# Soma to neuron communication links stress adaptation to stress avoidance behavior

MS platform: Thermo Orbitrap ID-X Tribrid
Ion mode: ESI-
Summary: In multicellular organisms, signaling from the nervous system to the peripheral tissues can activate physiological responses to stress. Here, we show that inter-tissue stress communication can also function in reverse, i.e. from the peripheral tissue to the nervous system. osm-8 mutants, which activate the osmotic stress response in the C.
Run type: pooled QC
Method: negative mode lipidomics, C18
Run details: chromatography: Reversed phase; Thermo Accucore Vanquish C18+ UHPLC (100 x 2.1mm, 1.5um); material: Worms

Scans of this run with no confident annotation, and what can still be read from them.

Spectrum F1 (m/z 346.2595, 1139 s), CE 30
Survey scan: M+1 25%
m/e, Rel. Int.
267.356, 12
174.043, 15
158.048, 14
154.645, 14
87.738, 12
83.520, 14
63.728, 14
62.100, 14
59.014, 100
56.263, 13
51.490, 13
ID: Composition C18H36NO5-; not identified further. Some main peaks are unassigned, so the spectrum may be mixed.

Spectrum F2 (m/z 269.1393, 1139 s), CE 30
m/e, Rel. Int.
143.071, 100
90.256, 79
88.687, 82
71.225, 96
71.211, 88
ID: Best ion formula, uncertain: C14H21O5-. This scan alone may not settle the call. The spectrum may be mixed.

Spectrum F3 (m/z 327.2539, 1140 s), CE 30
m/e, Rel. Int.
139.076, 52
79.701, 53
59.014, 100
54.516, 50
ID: Composition C19H35O4-; not identified further. This scan alone may not settle the call. Confidence 0.93. The spectrum may be mixed.

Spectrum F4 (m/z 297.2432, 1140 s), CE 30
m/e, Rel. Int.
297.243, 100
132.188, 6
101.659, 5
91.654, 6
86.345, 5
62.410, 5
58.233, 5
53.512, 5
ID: Best ion formula, uncertain: C18H33O3-. This scan alone may not settle the call. The spectrum may be mixed.

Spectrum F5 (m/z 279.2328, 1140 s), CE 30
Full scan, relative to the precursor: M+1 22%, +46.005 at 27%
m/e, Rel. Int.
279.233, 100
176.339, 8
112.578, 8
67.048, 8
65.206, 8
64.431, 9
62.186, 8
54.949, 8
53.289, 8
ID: Composition C18H31O2-; not identified further. May be an in-source fragment.

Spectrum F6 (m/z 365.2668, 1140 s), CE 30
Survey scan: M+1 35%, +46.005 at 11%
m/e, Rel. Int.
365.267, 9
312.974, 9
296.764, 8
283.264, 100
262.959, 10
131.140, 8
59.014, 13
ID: Best ion formula, uncertain: C20H38NaO4-. This ion alone may not settle the call. Confidence 0.81.

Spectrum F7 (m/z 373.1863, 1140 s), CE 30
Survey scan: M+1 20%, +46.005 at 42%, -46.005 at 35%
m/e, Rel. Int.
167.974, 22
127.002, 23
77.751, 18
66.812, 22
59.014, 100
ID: Best ion formula, uncertain: C18H29O8-. Confidence 0.87.

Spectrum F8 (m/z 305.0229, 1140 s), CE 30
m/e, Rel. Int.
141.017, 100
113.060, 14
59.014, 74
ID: Probably not a sample metabolite as such: salt cluster ion, C8H12O8Na3-. Confidence 0.97. The spectrum may be mixed.

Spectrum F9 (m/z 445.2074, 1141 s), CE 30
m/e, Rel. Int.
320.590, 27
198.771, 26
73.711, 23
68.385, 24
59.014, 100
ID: Best ion formula, uncertain: C21H33O10-. This ion alone may not settle the call. Some main peaks are unassigned, so the spectrum may be mixed. The spectrum may be mixed.

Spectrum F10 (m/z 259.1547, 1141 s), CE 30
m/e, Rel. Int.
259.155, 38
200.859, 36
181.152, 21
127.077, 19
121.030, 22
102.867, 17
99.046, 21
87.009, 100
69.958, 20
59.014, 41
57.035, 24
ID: Best ion formula, uncertain: C13H23O5-. Confidence 0.86. The spectrum may be mixed.
Chance of each structure for C13H24O5 [M-H]-: CCCCCC(C)OC(=O)CC(C)(O)CC(=O)O, p=0.08; 3,7-dihydroxy-4,4,6,8-tetramethyl-5-oxononanoic acid, CC(C)C(O)C(C)C(=O)C(C)(C)C(O)CC(=O)O, p=0.03; other, p=0.89

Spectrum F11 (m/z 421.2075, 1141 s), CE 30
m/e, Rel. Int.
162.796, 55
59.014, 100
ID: Composition C19H33O10-; not identified further. This ion alone may not settle the call. Confidence 0.93. The spectrum may be mixed.

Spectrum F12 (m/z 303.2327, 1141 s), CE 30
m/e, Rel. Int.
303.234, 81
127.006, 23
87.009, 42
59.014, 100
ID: Best ion formula, uncertain: C20H31O2-. This scan alone may not settle the call. Confidence 0.88. The spectrum may be mixed.

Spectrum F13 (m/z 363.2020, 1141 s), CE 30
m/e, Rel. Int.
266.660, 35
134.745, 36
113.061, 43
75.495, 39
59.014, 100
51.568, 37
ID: Composition C17H31O8-; not identified further. The spectrum may be mixed.

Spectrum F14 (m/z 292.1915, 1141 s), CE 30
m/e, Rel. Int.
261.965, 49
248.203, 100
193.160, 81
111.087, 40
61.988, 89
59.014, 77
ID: Precursor loses CO2 to 248.203. Composition C17H26NO3-; not identified further. This scan alone may not settle the call. Confidence 0.91.

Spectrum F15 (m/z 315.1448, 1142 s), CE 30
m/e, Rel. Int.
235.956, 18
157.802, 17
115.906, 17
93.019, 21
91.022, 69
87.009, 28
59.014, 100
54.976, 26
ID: Composition C15H23O7-; not identified further. This scan alone may not settle the call. Confidence 0.93. The spectrum may be mixed.

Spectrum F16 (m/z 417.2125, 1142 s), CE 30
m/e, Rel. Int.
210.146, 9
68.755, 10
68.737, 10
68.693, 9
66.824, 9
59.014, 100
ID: Composition C20H33O9-; not identified further. This scan alone may not settle the call. Confidence 0.95. The spectrum may be mixed.
